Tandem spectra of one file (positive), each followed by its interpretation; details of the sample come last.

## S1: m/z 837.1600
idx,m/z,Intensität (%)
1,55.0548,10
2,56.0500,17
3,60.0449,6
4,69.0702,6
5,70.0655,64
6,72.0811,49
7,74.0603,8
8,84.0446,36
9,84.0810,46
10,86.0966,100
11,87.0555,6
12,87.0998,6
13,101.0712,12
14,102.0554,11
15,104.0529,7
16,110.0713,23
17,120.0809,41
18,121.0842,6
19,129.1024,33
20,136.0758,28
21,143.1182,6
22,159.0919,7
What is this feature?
Low-mass fragments fit 159.0919 C10H11N2+, 143.1182 C7H15N2O+, 136.0758 C8H10NO+, 129.1024 C6H13N2O+, 120.0809 C8H10N+, 110.0713 C5H8N3+, 102.0554 C4H8NO2+, 101.0712 C4H9N2O+, 87.0555 C3H7N2O+, 86.0966 C5H12N+, 84.0810 C5H10N+, 84.0446 C4H6NO+, 74.0603 C3H8NO+, 72.0811 C4H10N+, 70.0655 C4H8N+, 69.0702 C5H9+, 60.0449 C2H6NO+, 56.0500 C3H6N+, 55.0548 C4H7+. Possible markers: 136.0758 (tyrosine immonium), 120.0809 (phenylalanine immonium), 110.0713 (histidine immonium). No confident formula. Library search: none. RT = 4.9 min

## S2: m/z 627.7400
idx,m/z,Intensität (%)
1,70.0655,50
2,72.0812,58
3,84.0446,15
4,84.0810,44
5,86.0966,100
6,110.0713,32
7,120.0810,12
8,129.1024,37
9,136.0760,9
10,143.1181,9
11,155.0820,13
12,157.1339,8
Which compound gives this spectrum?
Low-mass fragments fit 157.1339 C8H17N2O+, 155.0820 C7H11N2O2+, 143.1181 C7H15N2O+, 136.0760 C8H10NO+, 129.1024 C6H13N2O+, 120.0810 C8H10N+, 110.0713 C5H8N3+, 86.0966 C5H12N+, 84.0810 C5H10N+, 84.0446 C4H6NO+, 72.0812 C4H10N+, 70.0655 C4H8N+. Possible markers: 110.0713 (histidine immonium), 86.0966 (leucine or isoleucine immonium), 84.0810 (lysine or pipecolate immonium). No confident formula. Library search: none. RT = 3.9 min

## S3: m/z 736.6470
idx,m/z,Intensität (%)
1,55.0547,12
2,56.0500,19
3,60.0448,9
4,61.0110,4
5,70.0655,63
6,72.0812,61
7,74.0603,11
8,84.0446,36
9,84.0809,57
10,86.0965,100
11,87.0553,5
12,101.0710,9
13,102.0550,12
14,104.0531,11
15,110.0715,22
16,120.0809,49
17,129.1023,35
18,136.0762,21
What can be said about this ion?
Low-mass fragments fit 136.0762 C8H10NO+, 129.1023 C6H13N2O+, 120.0809 C8H10N+, 110.0715 C5H8N3+, 102.0550 C4H8NO2+, 101.0710 C4H9N2O+, 86.0965 C5H12N+, 84.0809 C5H10N+, 84.0446 C4H6NO+, 74.0603 C3H8NO+, 72.0812 C4H10N+, 70.0655 C4H8N+, 60.0448 C2H6NO+, 56.0500 C3H6N+, 55.0547 C4H7+. Possible markers: 136.0762 (tyrosine immonium), 120.0809 (phenylalanine immonium), 110.0715 (histidine immonium). No confident formula. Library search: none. RT = 5.1 min

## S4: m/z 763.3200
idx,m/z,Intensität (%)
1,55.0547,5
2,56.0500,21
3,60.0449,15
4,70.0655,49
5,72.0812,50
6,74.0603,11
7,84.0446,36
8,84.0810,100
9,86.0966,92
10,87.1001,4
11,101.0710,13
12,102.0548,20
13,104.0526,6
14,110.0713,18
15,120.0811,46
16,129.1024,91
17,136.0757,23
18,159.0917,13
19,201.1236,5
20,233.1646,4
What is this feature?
Low-mass fragments fit 159.0917 C10H11N2+, 136.0757 C8H10NO+, 129.1024 C6H13N2O+, 120.0811 C8H10N+, 110.0713 C5H8N3+, 102.0548 C4H8NO2+, 101.0710 C4H9N2O+, 86.0966 C5H12N+, 84.0810 C5H10N+, 84.0446 C4H6NO+, 74.0603 C3H8NO+, 72.0812 C4H10N+, 70.0655 C4H8N+, 60.0449 C2H6NO+, 56.0500 C3H6N+, 55.0547 C4H7+. Possible markers: 136.0757 (tyrosine immonium), 120.0811 (phenylalanine immonium), 110.0713 (histidine immonium). No confident formula. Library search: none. RT = 4.0 min

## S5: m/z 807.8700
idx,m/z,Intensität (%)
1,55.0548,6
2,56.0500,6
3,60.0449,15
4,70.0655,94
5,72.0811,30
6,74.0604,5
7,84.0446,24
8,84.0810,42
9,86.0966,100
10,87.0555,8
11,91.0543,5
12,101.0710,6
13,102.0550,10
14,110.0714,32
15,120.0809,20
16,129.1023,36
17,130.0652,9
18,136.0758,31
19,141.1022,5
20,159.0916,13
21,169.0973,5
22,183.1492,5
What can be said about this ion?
Low-mass fragments fit 159.0916 C10H11N2+, 136.0758 C8H10NO+, 130.0652 C9H8N+, 129.1023 C6H13N2O+, 120.0809 C8H10N+, 110.0714 C5H8N3+, 102.0550 C4H8NO2+, 101.0710 C4H9N2O+, 87.0555 C3H7N2O+, 86.0966 C5H12N+, 84.0810 C5H10N+, 84.0446 C4H6NO+, 72.0811 C4H10N+, 70.0655 C4H8N+, 60.0449 C2H6NO+, 56.0500 C3H6N+, 55.0548 C4H7+. Possible markers: 136.0758 (tyrosine immonium), 120.0809 (phenylalanine immonium), 110.0714 (histidine immonium). No confident formula. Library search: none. RT = 4.6 min

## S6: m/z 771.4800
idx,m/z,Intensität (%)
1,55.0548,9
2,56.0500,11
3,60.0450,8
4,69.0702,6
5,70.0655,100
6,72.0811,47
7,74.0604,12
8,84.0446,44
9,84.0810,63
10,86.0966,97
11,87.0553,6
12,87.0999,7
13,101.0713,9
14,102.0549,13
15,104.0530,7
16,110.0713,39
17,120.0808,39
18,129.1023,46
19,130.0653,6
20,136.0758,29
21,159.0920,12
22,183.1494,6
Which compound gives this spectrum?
Low-mass fragments fit 159.0920 C10H11N2+, 136.0758 C8H10NO+, 130.0653 C9H8N+, 129.1023 C6H13N2O+, 120.0808 C8H10N+, 110.0713 C5H8N3+, 102.0549 C4H8NO2+, 101.0713 C4H9N2O+, 87.0553 C3H7N2O+, 86.0966 C5H12N+, 84.0810 C5H10N+, 84.0446 C4H6NO+, 74.0604 C3H8NO+, 72.0811 C4H10N+, 70.0655 C4H8N+, 69.0702 C5H9+, 60.0450 C2H6NO+, 56.0500 C3H6N+, 55.0548 C4H7+. Possible markers: 136.0758 (tyrosine immonium), 120.0808 (phenylalanine immonium), 110.0713 (histidine immonium). No confident formula. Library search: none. RT = 4.6 min

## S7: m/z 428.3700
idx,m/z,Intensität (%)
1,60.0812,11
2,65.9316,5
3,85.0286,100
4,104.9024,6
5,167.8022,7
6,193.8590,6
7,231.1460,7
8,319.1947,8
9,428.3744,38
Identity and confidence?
Low-mass fragments fit 85.0286 C4H5O2+, 60.0812 C3H10N+. Possible markers: 85.0286 (the acylcarnitine marker). No confident formula. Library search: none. RT = 7.2 min

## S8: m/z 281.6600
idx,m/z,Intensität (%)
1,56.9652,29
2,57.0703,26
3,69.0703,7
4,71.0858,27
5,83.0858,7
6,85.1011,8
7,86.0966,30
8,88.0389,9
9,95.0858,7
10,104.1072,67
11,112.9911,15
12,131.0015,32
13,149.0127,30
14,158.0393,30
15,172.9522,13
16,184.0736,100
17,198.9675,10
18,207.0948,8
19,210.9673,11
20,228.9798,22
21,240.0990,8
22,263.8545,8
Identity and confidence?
Low-mass fragments fit 71.0858 C5H11+, 69.0703 C5H9+, 57.0703 C4H9+. No confident formula. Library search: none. RT = 6.7 min

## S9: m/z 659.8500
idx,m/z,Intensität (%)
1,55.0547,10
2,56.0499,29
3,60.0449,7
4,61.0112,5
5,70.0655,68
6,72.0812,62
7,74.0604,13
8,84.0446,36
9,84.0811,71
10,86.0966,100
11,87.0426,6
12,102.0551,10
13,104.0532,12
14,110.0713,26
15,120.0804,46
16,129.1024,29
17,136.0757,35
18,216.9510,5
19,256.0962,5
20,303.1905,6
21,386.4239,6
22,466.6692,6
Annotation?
Low-mass fragments fit 136.0757 C8H10NO+, 129.1024 C6H13N2O+, 120.0804 C8H10N+, 110.0713 C5H8N3+, 102.0551 C4H8NO2+, 86.0966 C5H12N+, 84.0811 C5H10N+, 84.0446 C4H6NO+, 74.0604 C3H8NO+, 72.0812 C4H10N+, 70.0655 C4H8N+, 60.0449 C2H6NO+, 56.0499 C3H6N+, 55.0547 C4H7+. Possible markers: 136.0757 (tyrosine immonium), 120.0804 (phenylalanine immonium), 110.0713 (histidine immonium). No confident formula. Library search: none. RT = 5.4 min

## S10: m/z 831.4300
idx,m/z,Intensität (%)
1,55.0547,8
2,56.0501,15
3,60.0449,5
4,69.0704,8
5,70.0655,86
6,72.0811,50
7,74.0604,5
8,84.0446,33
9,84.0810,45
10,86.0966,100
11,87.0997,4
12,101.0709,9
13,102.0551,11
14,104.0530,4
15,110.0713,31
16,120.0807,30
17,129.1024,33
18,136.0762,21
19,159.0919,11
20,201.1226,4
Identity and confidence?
Low-mass fragments fit 159.0919 C10H11N2+, 136.0762 C8H10NO+, 129.1024 C6H13N2O+, 120.0807 C8H10N+, 110.0713 C5H8N3+, 102.0551 C4H8NO2+, 101.0709 C4H9N2O+, 86.0966 C5H12N+, 84.0810 C5H10N+, 84.0446 C4H6NO+, 72.0811 C4H10N+, 70.0655 C4H8N+, 69.0704 C5H9+, 56.0501 C3H6N+, 55.0547 C4H7+. Possible markers: 136.0762 (tyrosine immonium), 120.0807 (phenylalanine immonium), 110.0713 (histidine immonium). No confident formula. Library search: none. RT = 5.2 min

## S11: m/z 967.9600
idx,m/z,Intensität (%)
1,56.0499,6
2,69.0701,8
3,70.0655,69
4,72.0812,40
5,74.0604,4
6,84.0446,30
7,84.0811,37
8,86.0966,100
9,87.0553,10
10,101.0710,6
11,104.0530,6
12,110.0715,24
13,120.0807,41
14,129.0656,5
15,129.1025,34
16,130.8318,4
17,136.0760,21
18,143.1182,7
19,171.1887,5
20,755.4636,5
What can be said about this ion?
Low-mass fragments fit 143.1182 C7H15N2O+, 136.0760 C8H10NO+, 129.1025 C6H13N2O+, 120.0807 C8H10N+, 110.0715 C5H8N3+, 101.0710 C4H9N2O+, 87.0553 C3H7N2O+, 86.0966 C5H12N+, 84.0811 C5H10N+, 84.0446 C4H6NO+, 72.0812 C4H10N+, 70.0655 C4H8N+, 69.0701 C5H9+, 56.0499 C3H6N+. Possible markers: 136.0760 (tyrosine immonium), 120.0807 (phenylalanine immonium), 110.0715 (histidine immonium). No confident formula. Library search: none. RT = 5.5 min

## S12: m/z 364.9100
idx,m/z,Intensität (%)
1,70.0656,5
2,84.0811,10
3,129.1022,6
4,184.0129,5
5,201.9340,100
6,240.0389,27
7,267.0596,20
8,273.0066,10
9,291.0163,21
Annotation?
Low-mass fragments fit 129.1022 C6H13N2O+, 84.0811 C5H10N+, 70.0656 C4H8N+. No confident formula. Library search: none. RT = 0.3 min

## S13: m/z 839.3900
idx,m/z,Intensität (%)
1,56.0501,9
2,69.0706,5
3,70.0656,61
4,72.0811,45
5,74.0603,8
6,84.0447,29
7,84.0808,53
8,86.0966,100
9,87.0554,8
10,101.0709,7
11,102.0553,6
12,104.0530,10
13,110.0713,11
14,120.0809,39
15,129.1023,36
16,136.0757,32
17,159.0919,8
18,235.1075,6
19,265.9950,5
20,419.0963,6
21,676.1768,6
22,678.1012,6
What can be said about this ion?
Low-mass fragments fit 159.0919 C10H11N2+, 136.0757 C8H10NO+, 129.1023 C6H13N2O+, 120.0809 C8H10N+, 110.0713 C5H8N3+, 102.0553 C4H8NO2+, 101.0709 C4H9N2O+, 87.0554 C3H7N2O+, 86.0966 C5H12N+, 84.0808 C5H10N+, 84.0447 C4H6NO+, 74.0603 C3H8NO+, 72.0811 C4H10N+, 70.0656 C4H8N+, 69.0706 C5H9+, 56.0501 C3H6N+. Possible markers: 136.0757 (tyrosine immonium), 120.0809 (phenylalanine immonium), 86.0966 (leucine or isoleucine immonium). No confident formula. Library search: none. RT = 5.8 min

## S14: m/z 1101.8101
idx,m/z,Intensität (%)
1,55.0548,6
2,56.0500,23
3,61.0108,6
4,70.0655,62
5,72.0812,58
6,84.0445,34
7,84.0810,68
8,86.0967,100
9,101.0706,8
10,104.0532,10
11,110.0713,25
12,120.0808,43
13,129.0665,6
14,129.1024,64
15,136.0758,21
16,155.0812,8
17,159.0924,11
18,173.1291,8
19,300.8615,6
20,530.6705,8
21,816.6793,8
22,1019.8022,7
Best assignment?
Low-mass fragments fit 173.1291 C8H17N2O2+, 159.0924 C10H11N2+, 136.0758 C8H10NO+, 129.1024 C6H13N2O+, 129.0665 C5H9N2O2+, 120.0808 C8H10N+, 110.0713 C5H8N3+, 101.0706 C4H9N2O+, 86.0967 C5H12N+, 84.0810 C5H10N+, 84.0445 C4H6NO+, 72.0812 C4H10N+, 70.0655 C4H8N+, 56.0500 C3H6N+, 55.0548 C4H7+. Possible markers: 136.0758 (tyrosine immonium), 120.0808 (phenylalanine immonium), 110.0713 (histidine immonium). No confident formula. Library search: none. RT = 5.3 min

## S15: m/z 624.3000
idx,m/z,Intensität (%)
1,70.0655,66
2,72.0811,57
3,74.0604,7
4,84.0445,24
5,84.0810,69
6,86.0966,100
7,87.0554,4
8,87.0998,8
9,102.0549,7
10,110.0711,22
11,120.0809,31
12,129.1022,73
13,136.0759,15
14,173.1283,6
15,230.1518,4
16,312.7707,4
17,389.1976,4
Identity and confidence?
Low-mass fragments fit 136.0759 C8H10NO+, 129.1022 C6H13N2O+, 120.0809 C8H10N+, 110.0711 C5H8N3+, 102.0549 C4H8NO2+, 86.0966 C5H12N+, 84.0810 C5H10N+, 84.0445 C4H6NO+, 74.0604 C3H8NO+, 72.0811 C4H10N+, 70.0655 C4H8N+. Possible markers: 120.0809 (phenylalanine immonium), 110.0711 (histidine immonium), 86.0966 (leucine or isoleucine immonium). No confident formula. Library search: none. RT = 3.8 min

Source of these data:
Organism: Mus musculus
MS platform: Q Exactive
Preparation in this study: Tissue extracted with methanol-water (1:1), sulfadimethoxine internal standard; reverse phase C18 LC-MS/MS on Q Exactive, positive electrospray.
Material: colon
Extract: methanol-water (1:1)
Method: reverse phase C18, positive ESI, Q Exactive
Title: ABX 3D Mouse Plates 1-16
